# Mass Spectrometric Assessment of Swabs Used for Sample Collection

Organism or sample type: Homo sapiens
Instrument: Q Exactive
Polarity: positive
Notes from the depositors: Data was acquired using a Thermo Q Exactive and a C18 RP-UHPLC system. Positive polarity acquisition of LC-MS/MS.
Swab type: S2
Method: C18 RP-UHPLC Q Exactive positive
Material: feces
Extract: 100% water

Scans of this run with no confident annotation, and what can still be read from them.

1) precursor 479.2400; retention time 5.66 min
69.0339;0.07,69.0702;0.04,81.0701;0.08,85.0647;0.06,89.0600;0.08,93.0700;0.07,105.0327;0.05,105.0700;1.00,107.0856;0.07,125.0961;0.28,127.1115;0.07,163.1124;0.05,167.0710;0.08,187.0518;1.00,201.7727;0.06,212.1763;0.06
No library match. Candidate ion formulas, none certain: C22H40O9P+ (score 0.65, explains 92%); C27H36NaO6+ (score 0.26, explains 92%). If right, neutral C22H39O9P, [M+H]+. Under C22H40O9P+: main product ions: 187.0518 C8H12O3P+, 167.0710 C9H11O3+, 163.1124 C11H15O+, 127.1115 C8H15O+, 125.0961 C8H13O+, 107.0856 C8H11+, 105.0700 C8H9+, 105.0327 C7H5O+, 93.0700 C7H9+, 89.0600 C4H9O2+, 85.0647 C5H9O+, 81.0701 C6H9+, 69.0702 C5H9+, 69.0339 C4H5O+.

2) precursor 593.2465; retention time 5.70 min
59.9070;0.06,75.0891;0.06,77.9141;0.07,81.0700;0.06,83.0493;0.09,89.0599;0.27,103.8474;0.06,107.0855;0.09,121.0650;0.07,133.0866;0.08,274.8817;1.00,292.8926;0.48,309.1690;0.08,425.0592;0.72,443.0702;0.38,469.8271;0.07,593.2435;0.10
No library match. No confident formula. Small ions: 133.0866 C6H13O3+, 121.0650 C8H9O+, 107.0855 C8H11+, 89.0599 C4H9O2+, 83.0493 C5H7O+, 81.0700 C6H9+. Possible markers: 89.0599 (polyethylene glycol unit).

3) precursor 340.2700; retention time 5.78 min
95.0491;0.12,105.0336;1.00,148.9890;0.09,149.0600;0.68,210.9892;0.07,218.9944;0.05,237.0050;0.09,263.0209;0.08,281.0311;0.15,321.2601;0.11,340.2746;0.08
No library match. No confident formula. Small ions: 95.0491 C6H7O+.
